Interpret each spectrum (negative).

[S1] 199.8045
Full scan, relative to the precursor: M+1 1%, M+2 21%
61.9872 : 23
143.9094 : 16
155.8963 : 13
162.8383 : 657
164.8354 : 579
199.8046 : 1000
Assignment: Likely inorganic or metal-containing ion. This scan alone may not settle the call. RT 35 s. CE 30.

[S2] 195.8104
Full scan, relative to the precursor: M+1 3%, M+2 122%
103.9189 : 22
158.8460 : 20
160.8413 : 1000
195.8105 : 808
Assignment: Likely inorganic or metal-containing ion. RT 36 s. CE 30.

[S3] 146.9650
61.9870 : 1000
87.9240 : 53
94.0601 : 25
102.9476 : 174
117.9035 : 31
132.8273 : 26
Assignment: Likely inorganic or metal-containing ion. This scan alone may not settle the call. RT 36 s. CE 30.

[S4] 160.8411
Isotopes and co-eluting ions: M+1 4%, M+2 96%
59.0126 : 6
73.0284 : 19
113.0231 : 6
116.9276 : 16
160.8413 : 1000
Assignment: Likely inorganic or metal-containing ion. This scan alone may not settle the call. RT 37 s. CE 30.

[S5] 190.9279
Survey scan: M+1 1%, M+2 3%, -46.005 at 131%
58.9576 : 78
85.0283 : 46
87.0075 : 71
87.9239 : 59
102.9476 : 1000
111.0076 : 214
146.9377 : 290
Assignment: Likely inorganic or metal-containing ion. RT 37 s. CE 30.

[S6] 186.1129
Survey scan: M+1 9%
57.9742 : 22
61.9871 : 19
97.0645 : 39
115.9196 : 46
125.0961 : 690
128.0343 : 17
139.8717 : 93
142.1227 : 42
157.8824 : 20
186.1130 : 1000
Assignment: [M-H]- of C9H17NO3; best candidate, uncertain: 9-amino-9-oxononanoic acid, NC(=O)CCCCCCCC(=O)O. RT 37 s. CE 30.
Ranked candidates for C9H17NO3 [M-H]-: 9-amino-9-oxononanoic acid, NC(=O)CCCCCCCC(=O)O, p=0.59 | 3-(2-amino-2-oxoethyl)-5-methylhexanoic acid, CC(C)CC(CC(N)=O)CC(=O)O, p=0.04 | something else, p=0.37

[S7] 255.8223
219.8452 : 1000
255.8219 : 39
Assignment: Likely inorganic or metal-containing ion. This scan alone may not settle the call. RT 38 s. CE 30.

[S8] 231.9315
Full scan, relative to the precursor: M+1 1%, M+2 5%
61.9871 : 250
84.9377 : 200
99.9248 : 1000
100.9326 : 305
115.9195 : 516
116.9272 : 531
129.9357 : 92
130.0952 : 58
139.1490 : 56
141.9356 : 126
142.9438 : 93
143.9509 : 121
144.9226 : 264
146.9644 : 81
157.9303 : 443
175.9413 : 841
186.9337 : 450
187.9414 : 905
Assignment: Likely inorganic or metal-containing ion. RT 38 s. CE 30.

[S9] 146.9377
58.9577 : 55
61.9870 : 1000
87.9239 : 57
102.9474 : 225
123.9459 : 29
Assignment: Likely inorganic or metal-containing ion. This scan alone may not settle the call. The spectrum may be mixed. RT 38 s. CE 30.

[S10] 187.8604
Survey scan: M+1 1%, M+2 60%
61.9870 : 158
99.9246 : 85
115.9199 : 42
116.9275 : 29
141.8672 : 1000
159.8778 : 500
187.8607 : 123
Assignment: Likely inorganic or metal-containing ion. RT 39 s. CE 30.

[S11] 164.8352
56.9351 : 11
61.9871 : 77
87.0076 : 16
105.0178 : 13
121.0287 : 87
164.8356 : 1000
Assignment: No confident formula. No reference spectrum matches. RT 39 s. CE 30.

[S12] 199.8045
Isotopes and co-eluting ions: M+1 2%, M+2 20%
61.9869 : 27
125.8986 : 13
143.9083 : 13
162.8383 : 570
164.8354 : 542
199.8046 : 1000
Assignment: Likely inorganic or metal-containing ion. This scan alone may not settle the call. RT 39 s. CE 30.

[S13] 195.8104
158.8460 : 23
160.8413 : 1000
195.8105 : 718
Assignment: Likely inorganic or metal-containing ion. RT 39 s. CE 30.

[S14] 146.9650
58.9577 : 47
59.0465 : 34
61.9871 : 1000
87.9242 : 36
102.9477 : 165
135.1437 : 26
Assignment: Likely inorganic or metal-containing ion. This scan alone may not settle the call. RT 40 s. CE 30.

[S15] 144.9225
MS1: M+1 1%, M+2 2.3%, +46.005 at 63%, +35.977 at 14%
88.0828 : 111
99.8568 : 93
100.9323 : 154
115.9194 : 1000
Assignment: Likely inorganic or metal-containing ion. This scan alone may not settle the call. RT 40 s. CE 30.

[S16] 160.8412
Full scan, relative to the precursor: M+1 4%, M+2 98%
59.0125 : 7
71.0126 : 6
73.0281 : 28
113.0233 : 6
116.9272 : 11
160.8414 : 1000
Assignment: Likely inorganic or metal-containing ion. This scan alone may not settle the call. RT 40 s. CE 30.

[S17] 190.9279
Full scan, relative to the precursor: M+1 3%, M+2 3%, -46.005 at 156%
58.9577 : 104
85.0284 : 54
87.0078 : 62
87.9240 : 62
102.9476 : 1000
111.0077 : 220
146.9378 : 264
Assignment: Likely inorganic or metal-containing ion. RT 40 s. CE 30.

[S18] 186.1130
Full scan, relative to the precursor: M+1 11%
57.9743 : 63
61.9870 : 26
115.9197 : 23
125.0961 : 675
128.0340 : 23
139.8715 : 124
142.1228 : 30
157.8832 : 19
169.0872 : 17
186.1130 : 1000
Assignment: [M-H]- of C9H17NO3; best candidate, uncertain: 9-amino-9-oxononanoic acid, NC(=O)CCCCCCCC(=O)O. RT 41 s. CE 30.
Ranked candidates for C9H17NO3 [M-H]-: 9-amino-9-oxononanoic acid, NC(=O)CCCCCCCC(=O)O, p=0.59 | 3-(2-amino-2-oxoethyl)-5-methylhexanoic acid, CC(C)CC(CC(N)=O)CC(=O)O, p=0.04 | something else, p=0.37

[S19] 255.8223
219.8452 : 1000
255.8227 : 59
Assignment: Likely inorganic or metal-containing ion. This scan alone may not settle the call. RT 41 s. CE 30.

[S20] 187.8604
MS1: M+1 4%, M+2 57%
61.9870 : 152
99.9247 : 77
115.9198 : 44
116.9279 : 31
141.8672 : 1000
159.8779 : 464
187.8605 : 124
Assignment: Likely inorganic or metal-containing ion. RT 42 s. CE 30.

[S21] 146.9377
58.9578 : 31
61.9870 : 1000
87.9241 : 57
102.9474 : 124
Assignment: Likely inorganic or metal-containing ion. This scan alone may not settle the call. The spectrum may be mixed. RT 42 s. CE 30.

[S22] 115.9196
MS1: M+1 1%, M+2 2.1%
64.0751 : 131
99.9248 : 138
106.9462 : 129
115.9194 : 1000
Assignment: Likely inorganic or metal-containing ion. This scan alone may not settle the call. RT 43 s. CE 30.

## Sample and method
Organism or sample type: Arabidopsis thaliana
Acquired on: Thermo Q Exactive HF hybrid Orbitrap
Preparation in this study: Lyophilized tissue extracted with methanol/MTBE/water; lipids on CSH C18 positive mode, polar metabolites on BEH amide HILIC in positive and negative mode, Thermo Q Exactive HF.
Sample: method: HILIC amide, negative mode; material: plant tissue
Study: Arabidopsis Nit1 knockout metabolomics
Accession: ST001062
